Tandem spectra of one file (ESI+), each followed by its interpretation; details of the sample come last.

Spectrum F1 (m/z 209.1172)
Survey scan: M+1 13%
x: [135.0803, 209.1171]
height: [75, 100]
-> Ion C12H17O3+, likely [M+H]+ of C12H16O3; structure open. It comes off at 632 s. CE 23.
Peak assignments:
  135.0803 C9H11O+ (C3H6O2 lost)
  209.1171 precursor

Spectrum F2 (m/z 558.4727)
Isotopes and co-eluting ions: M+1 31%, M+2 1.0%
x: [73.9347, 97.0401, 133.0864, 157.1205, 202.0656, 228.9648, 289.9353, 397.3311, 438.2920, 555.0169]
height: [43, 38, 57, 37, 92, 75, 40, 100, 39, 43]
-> Ion formula probably C32H64NO6+. It comes off at 633 s. CE 23.

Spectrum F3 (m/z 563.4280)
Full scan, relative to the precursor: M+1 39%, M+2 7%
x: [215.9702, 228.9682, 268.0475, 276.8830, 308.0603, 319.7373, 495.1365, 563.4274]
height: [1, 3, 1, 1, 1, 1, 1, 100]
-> Ion formula probably C32H60NaO6+. Another ion of the same compound would help confirm this. It comes off at 633 s. CE 23.

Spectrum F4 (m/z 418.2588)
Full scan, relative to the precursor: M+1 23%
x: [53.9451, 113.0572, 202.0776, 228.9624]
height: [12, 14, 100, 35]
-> Ion formula probably C24H36NO5+. It comes off at 635 s. CE 23.
Possible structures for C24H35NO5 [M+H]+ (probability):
  Decoquinate, CCCCCCCCCCOc1cc2c(O)c(C(=O)OCC)cnc2cc1OCC, p=0.11
  other, p=0.89
Peak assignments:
  202.0776 C16H10+•

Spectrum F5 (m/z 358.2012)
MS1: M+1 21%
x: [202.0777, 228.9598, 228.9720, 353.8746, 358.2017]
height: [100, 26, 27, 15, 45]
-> Ion formula probably C21H28NO4+. A better scan would help confirm this. It comes off at 634 s. CE 23.

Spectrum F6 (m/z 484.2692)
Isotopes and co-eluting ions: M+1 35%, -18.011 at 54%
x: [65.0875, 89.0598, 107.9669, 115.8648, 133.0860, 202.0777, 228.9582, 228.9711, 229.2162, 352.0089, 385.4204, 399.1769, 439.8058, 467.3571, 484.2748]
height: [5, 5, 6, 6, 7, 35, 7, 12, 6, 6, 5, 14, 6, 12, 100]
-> No confident match or formula. It comes off at 636 s. CE 23.

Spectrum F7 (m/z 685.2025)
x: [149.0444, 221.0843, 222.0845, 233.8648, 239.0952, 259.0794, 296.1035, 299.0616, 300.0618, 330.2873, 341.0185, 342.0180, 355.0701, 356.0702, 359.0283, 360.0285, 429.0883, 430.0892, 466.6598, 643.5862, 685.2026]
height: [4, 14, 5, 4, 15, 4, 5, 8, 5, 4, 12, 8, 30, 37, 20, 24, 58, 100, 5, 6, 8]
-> Likely siloxane background ion. The spectrum may be mixed. It comes off at 632 s. CE 23.

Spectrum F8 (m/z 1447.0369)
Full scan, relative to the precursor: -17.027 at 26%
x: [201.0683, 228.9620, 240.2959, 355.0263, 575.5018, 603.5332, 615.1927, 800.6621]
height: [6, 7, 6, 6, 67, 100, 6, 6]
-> Ion formula probably C79H150NO17P2+. Much of the strong signal is not assigned to this ion. It comes off at 633 s. CE 23.

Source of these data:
Species: Homo sapiens
Mass spectrometer: Thermo Orbitrap Exploris 240
Preparation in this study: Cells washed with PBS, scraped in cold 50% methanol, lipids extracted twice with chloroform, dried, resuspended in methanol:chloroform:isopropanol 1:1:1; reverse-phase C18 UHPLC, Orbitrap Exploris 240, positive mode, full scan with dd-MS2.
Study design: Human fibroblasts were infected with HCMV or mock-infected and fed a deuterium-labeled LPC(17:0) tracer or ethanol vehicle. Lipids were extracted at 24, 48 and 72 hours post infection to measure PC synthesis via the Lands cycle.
Treatment: mock infection
Time: 24 hours post infection
Strain: HFF-hTERT fibroblasts
Material: cultured fibroblast cells
Study: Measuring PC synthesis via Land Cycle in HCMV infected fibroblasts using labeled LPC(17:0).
